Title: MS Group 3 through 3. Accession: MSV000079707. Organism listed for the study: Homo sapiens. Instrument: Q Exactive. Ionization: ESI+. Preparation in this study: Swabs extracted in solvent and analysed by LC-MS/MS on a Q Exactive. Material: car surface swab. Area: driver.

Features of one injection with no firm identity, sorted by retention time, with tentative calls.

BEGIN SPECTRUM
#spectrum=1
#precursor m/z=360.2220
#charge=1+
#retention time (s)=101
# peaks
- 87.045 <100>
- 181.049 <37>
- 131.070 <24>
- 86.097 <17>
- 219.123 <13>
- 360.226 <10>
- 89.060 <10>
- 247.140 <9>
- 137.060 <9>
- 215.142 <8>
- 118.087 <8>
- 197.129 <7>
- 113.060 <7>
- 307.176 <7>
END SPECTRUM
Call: Tentative composition C14H34NO9+. Another ion of the same compound would help confirm this.
Fragment ions: 360.226 C14H34NO9+ precursor; 307.176 C14H27O7+; 181.049 C9H9O4+; 137.060 C8H9O2+; 131.070 C6H11O3+; 118.087 C5H12NO2+; 113.060 C6H9O2+; 89.060 C4H9O2+; 87.045 C4H7O2+; 86.097 C5H12N+

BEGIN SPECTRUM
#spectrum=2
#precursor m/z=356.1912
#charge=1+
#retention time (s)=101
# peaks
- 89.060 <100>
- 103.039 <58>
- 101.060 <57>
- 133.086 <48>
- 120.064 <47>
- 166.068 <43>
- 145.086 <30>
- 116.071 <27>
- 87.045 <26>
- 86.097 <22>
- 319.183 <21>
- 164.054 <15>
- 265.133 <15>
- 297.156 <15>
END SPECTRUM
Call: Small ions: 116.071 C5H10NO2+, 103.039 C4H7O3+, 101.060 C5H9O2+, 89.060 C4H9O2+, 87.045 C4H7O2+, 86.097 C5H12N+. Tentative formulas, best first: C14H30NO9+ (58% of fragment height).

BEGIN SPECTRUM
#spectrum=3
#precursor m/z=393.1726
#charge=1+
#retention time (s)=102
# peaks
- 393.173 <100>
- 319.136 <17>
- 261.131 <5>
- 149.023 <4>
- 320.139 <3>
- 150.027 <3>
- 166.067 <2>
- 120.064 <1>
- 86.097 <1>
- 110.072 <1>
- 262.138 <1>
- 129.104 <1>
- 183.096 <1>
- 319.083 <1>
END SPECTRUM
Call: Mass differences fit C5H8O4 to 261.131. Small ions: 86.097 C5H12N+.

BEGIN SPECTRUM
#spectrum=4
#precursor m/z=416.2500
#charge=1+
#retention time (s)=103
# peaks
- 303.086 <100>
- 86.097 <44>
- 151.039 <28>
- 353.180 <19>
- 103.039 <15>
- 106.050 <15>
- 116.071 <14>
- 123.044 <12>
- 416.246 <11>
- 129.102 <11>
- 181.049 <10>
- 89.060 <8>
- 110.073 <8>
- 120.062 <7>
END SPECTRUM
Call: Small ions: 129.102 C6H13N2O+, 123.044 C7H7O2+, 116.071 C5H10NO2+, 106.050 C3H8NO3+, 103.039 C4H7O3+, 89.060 C4H9O2+, 86.097 C5H12N+.

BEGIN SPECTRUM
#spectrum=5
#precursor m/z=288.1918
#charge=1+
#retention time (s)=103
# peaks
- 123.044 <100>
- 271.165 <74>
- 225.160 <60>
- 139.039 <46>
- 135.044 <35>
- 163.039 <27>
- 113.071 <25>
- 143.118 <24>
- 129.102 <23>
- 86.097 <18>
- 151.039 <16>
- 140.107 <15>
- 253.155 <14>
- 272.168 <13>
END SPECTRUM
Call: C13H26N3O4+; most likely C13H25N3O4 as [M+H]+. No structure assigned. Likely class: Carboxylic acids and derivatives.
Structure candidates for C13H25N3O4 [M+H]+, most likely first: 10% Citrulline-C7:0, CCCCCCC(=O)NC(CCCNC(N)=O)C(=O)O (in silico); 90% something else
Fragment ions: 271.165 C13H23N2O4+; 253.155 C13H21N2O3+; 225.160 C12H21N2O2+; 151.039 C8H7O3+; 143.118 C7H15N2O+; 140.107 C8H14NO+; 139.039 C7H7O3+; 135.044 C8H7O2+; 129.102 C6H13N2O+; 123.044 C7H7O2+; 113.071 C5H9N2O+; 86.097 C5H12N+

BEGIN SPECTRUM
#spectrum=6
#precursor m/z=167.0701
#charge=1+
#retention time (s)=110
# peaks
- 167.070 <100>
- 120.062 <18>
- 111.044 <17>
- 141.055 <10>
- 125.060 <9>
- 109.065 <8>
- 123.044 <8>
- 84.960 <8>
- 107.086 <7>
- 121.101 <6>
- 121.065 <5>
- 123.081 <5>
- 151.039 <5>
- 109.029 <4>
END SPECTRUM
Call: Ion formula C9H11O3+; adduct and structure open.
Fragment ions: 167.070 C9H11O3+ precursor; 151.039 C8H7O3+; 141.055 C7H9O3+; 125.060 C7H9O2+; 123.081 C8H11O+; 123.044 C7H7O2+; 111.044 C6H7O2+; 109.065 C7H9O+; 109.029 C6H5O2+

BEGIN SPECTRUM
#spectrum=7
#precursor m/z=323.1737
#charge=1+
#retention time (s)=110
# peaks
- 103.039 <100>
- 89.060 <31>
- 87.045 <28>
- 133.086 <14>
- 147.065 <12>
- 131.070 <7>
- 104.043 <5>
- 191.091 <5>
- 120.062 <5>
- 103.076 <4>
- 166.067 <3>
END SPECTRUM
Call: Small ions: 131.070 C6H11O3+, 103.039 C4H7O3+, 89.060 C4H9O2+, 87.045 C4H7O2+.

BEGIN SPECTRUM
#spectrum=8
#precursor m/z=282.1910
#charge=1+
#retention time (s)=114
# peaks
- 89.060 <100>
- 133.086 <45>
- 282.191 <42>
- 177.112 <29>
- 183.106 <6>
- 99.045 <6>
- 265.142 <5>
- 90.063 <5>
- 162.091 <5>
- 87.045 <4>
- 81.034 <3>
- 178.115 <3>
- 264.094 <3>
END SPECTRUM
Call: [M+NH4]+ of C12H24O6, probably 18-Crown-6, C1COCCOCCOCCOCCOCCO1. Likely class: Organooxygen compounds.
Structure candidates for C12H24O6 [M+NH4]+, most likely first: 77% 18-Crown-6, C1COCCOCCOCCOCCOCCO1; 23% something else
Fragment ions: 282.191 C12H28NO6+ precursor; 99.045 C5H7O2+; 89.060 C4H9O2+

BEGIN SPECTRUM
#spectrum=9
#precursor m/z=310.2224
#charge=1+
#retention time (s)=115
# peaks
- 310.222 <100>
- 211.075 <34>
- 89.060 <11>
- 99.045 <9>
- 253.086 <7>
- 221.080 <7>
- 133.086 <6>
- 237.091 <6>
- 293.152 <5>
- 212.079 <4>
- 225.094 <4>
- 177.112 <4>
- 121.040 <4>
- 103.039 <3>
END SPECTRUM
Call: Small ions: 103.039 C4H7O3+, 99.045 C5H7O2+, 89.060 C4H9O2+.

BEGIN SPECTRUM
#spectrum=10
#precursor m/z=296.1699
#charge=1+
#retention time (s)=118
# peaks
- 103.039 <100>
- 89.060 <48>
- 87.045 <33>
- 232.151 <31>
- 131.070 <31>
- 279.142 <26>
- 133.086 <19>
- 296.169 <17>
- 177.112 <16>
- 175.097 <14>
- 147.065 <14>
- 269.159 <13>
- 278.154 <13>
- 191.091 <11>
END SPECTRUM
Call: [M+NH4]+ of C12H22O7; best candidate, uncertain: 1,4,7,10,13,16-hexaoxacyclooctadecan-2-one, O=C1COCCOCCOCCOCCOCCO1.
Structure candidates for C12H22O7 [M+NH4]+, most likely first: 63% 1,4,7,10,13,16-hexaoxacyclooctadecan-2-one, O=C1COCCOCCOCCOCCOCCO1; 37% something else
Fragment ions: 296.169 C12H26NO7+ precursor; 269.159 C11H25O7+; 191.091 C8H15O5+; 175.097 C8H15O4+; 147.065 C6H11O4+; 131.070 C6H11O3+; 103.039 C4H7O3+; 89.060 C4H9O2+; 87.045 C4H7O2+

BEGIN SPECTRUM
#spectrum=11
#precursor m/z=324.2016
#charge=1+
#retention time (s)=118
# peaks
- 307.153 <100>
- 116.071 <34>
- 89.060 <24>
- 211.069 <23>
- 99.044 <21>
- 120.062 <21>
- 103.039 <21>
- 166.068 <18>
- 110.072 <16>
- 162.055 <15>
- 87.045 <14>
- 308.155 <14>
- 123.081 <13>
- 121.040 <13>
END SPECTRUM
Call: Small ions: 123.081 C8H11O+, 116.071 C5H10NO2+, 103.039 C4H7O3+, 99.044 C5H7O2+, 89.060 C4H9O2+, 87.045 C4H7O2+.

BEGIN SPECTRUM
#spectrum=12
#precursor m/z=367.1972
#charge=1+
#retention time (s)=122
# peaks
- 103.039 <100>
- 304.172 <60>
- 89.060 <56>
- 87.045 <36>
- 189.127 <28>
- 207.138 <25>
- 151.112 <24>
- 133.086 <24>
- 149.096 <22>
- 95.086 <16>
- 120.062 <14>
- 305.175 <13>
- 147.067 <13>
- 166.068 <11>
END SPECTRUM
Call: Small ions: 151.112 C10H15O+, 103.039 C4H7O3+, 95.086 C7H11+, 89.060 C4H9O2+, 87.045 C4H7O2+.

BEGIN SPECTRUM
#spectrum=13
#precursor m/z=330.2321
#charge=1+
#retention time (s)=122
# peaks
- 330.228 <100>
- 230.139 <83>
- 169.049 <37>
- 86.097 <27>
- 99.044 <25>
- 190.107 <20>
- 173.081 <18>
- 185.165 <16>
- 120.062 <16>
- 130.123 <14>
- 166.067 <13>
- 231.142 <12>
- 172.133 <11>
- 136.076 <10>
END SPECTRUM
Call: Small ions: 130.123 C7H16NO+, 99.044 C5H7O2+, 86.097 C5H12N+.

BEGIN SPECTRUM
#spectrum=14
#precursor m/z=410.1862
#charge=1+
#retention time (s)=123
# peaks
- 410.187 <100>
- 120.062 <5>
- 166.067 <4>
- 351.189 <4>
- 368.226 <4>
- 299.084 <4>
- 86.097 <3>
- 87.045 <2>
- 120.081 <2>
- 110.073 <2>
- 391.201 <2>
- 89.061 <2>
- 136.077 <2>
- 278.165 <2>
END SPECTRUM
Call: Small ions: 120.081 C8H10N+, 87.045 C4H7O2+, 86.097 C5H12N+.

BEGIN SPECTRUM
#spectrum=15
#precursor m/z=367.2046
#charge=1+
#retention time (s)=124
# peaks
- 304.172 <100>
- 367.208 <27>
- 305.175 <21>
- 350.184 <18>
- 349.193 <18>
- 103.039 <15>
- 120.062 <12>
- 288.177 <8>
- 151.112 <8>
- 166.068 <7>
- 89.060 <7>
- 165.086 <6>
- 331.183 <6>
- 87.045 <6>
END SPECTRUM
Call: Mass differences fit H2O to 349.193. Small ions: 103.039 C4H7O3+, 89.060 C4H9O2+, 87.045 C4H7O2+.

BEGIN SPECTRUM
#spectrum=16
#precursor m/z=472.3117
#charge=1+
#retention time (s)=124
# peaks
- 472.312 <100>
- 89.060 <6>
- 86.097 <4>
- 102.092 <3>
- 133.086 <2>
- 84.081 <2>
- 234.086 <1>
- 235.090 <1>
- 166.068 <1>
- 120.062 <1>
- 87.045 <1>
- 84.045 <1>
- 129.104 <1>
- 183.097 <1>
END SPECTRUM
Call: Tentative composition C21H46NO10+.
Structure candidates for C21H45NO10 [M+H]+, most likely first: 16% CN(CCOCCOCCOCCOCCO)CCOCCOCCOCCOCCO; 10% CN(CCOCCOCCO)CCOCCOCCOCCOCCOCCOCCO; 6% CN(CCOCCOCCOCCO)CCOCCOCCOCCOCCOCCO; 68% something else
Fragment ions: 472.312 C21H46NO10+ precursor; 102.092 C5H12NO+; 89.060 C4H9O2+; 87.045 C4H7O2+; 86.097 C5H12N+; 84.081 C5H10N+; 84.045 C4H6NO+

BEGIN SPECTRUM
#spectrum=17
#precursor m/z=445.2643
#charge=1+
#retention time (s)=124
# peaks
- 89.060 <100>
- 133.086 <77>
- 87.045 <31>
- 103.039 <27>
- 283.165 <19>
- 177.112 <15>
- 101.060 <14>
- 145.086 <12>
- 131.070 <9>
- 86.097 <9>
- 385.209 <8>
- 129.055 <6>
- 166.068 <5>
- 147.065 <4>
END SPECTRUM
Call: Tentative composition C19H41O11+.
Fragment ions: 385.209 C16H33O10+; 147.065 C6H11O4+; 145.086 C7H13O3+; 131.070 C6H11O3+; 129.055 C6H9O3+; 103.039 C4H7O3+; 101.060 C5H9O2+; 89.060 C4H9O2+; 87.045 C4H7O2+

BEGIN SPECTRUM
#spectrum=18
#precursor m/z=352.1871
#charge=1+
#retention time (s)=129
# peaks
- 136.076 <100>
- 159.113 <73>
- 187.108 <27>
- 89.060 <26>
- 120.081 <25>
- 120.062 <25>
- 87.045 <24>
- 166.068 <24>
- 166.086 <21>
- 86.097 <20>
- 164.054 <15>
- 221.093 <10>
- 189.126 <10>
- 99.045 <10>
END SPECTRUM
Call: C17H26N3O5+; most likely C17H25N3O5 as [M+H]+. No structure assigned.
Structure candidates for C17H25N3O5 [M+H]+, most likely first: 21% Tyr-Gly-Leu, CC(C)CC(NC(=O)CNC(=O)C(N)Cc1ccc(O)cc1)C(=O)O; 10% Gly-Tyr-Leu, CC(C)CC(NC(=O)C(Cc1ccc(O)cc1)NC(=O)CN)C(=O)O; 5% Tyr-Leu-Gly, CC(C)CC(NC(=O)C(N)Cc1ccc(O)cc1)C(=O)NCC(=O)O; 4% Tyr-Gly-Ile, CCC(C)C(NC(=O)CNC(=O)C(N)Cc1ccc(O)cc1)C(=O)O; 3% Leu-Tyr-Gly, CC(C)CC(N)C(=O)NC(Cc1ccc(O)cc1)C(=O)NCC(=O)O; 57% something else
Fragment ions: 221.093 C11H13N2O3+; 189.126 C11H15N3+•; 187.108 C8H15N2O3+; 166.086 C9H12NO2+; 159.113 C7H15N2O2+; 136.076 C8H10NO+; 120.081 C8H10N+; 87.045 C4H7O2+; 86.097 C5H12N+

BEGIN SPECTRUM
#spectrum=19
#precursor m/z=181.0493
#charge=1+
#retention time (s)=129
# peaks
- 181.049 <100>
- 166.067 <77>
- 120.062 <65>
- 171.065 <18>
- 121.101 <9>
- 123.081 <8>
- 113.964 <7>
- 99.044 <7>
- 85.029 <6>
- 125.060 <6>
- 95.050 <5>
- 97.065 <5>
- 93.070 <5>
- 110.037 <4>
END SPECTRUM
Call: Ion formula C9H9O4+; adduct and structure open. This scan alone may not settle the call. Some main peaks are unassigned, so the spectrum may be mixed.

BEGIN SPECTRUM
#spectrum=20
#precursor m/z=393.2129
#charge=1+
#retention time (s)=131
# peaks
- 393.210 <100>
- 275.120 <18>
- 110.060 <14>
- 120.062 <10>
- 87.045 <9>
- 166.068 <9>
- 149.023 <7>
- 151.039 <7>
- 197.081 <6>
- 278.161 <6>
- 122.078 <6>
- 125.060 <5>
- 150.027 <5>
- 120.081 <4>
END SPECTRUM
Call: Small ions: 125.060 C7H9O2+, 120.081 C8H10N+, 110.060 C6H8NO+, 87.045 C4H7O2+.

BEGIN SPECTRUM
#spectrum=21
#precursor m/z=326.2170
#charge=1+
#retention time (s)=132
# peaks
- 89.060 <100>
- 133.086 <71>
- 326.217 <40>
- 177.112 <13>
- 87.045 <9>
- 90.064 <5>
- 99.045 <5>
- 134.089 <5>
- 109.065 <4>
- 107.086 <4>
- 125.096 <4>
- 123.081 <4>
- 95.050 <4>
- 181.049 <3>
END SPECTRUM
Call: C14H32NO7+; most likely C14H28O7 as [M+NH4]+. No structure assigned.
Structure candidates, most likely first: 45% 21-Crown-7, C1COCCOCCOCCOCCOCCOCCO1 as [M+NH4]+; 12% C=COCCOCCOCCOCCOCCOCCO as [M+NH4]+; 7% 2-methyl-1,3,6,9,12,15,18-heptaoxacycloicosane, CC1OCCOCCOCCOCCOCCOCCO1 as [M+NH4]+; 3% NCCOCCOCCOCCOCCOCCOCCO as [M+H]+; 33% something else
Fragment ions: 326.217 C14H32NO7+ precursor; 109.065 C7H9O+; 107.086 C8H11+; 99.045 C5H7O2+; 89.060 C4H9O2+; 87.045 C4H7O2+

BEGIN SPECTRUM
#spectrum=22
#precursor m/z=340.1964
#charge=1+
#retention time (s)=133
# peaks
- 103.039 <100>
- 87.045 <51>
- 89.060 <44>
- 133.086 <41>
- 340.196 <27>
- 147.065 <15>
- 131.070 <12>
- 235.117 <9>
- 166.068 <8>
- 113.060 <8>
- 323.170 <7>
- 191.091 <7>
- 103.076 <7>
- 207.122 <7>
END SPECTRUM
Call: C14H30NO8+; most likely C14H26O8 as [M+NH4]+. No structure assigned.
Structure candidates for C14H26O8 [M+NH4]+, most likely first: 35% 1,4,7,10,13,16,19-heptaoxacyclohenicosan-2-one, O=C1COCCOCCOCCOCCOCCOCCO1; 65% something else
Fragment ions: 340.196 C14H30NO8+ precursor; 323.170 C14H27O8+; 235.117 C10H19O6+; 207.122 C9H19O5+; 191.091 C8H15O5+; 147.065 C6H11O4+; 131.070 C6H11O3+; 113.060 C6H9O2+; 103.076 C5H11O2+; 103.039 C4H7O3+; 89.060 C4H9O2+; 87.045 C4H7O2+

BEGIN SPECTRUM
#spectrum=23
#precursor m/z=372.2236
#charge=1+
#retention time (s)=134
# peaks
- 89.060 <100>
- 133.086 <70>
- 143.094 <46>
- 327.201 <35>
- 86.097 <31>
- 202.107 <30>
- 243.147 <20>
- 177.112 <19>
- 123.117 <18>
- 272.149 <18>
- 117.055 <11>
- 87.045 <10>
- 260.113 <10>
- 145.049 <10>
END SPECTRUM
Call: Mass differences fit CH3NO to 327.201. Tentative formulas, best first: C15H34NO9+ (93% of fragment height). If C15H34NO9+: assigned ions: 327.201 C14H31O8+, 272.149 C13H22NO5+, 202.107 C9H16NO4+, 145.049 C6H9O4+, 123.117 C9H15+, 117.055 C5H9O3+, 89.060 C4H9O2+, 87.045 C4H7O2+.

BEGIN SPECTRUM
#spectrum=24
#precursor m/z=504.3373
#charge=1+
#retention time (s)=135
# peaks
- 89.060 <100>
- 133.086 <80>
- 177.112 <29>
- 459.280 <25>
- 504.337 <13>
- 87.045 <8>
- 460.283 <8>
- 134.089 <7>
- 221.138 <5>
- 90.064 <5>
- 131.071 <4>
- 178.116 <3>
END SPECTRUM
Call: [M+NH4]+ of C22H46O11; best candidate, uncertain: CCOCCOCCOCCOCCOCCOCCOCCOCCOCCOCCO. Likely class: Organooxygen compounds.
Structure candidates for C22H46O11 [M+NH4]+, most likely first: 64% CCOCCOCCOCCOCCOCCOCCOCCOCCOCCOCCO; 3% OCCOCCOCCOCCOCCCCOCCOCCOCCOCCOCCO; 33% something else
Fragment ions: 504.337 C22H50NO11+ precursor; 459.280 C20H43O11+; 221.138 C10H21O5+; 89.060 C4H9O2+; 87.045 C4H7O2+

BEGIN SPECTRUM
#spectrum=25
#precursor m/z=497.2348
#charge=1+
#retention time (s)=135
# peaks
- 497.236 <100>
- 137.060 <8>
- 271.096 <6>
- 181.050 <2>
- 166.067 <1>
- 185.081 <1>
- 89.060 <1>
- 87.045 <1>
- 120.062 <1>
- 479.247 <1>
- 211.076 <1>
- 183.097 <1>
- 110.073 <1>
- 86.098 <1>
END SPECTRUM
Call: Small ions: 89.060 C4H9O2+, 87.045 C4H7O2+.

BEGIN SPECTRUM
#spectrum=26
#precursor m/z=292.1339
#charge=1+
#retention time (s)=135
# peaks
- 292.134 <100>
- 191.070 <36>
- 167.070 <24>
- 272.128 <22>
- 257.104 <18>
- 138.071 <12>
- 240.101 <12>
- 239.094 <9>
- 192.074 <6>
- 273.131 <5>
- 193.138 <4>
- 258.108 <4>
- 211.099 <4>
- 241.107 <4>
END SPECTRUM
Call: Mass differences fit HF to 272.128.

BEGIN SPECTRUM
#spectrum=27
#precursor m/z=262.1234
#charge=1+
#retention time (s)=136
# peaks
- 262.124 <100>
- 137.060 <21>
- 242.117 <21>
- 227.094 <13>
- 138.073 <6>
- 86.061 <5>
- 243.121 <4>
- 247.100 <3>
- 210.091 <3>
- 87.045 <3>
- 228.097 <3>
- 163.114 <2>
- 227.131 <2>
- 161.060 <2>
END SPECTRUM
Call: Mass differences fit HF to 242.117. Small ions: 87.045 C4H7O2+, 86.061 C4H8NO+.

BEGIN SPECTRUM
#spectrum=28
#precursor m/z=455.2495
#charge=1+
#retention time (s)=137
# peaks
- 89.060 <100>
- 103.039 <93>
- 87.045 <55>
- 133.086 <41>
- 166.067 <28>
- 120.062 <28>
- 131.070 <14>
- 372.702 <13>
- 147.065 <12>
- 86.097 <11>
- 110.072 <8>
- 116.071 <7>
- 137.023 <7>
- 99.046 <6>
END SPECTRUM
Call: Small ions: 131.070 C6H11O3+, 116.071 C5H10NO2+, 103.039 C4H7O3+, 89.060 C4H9O2+, 87.045 C4H7O2+, 86.097 C5H12N+.

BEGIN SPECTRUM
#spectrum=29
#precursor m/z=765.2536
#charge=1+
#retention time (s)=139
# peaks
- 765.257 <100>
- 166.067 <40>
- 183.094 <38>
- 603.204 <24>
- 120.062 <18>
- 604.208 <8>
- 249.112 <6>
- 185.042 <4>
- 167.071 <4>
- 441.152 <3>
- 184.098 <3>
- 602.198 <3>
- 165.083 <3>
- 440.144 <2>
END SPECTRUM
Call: Tentative composition C34H46NaO18+. This scan alone may not settle the call.
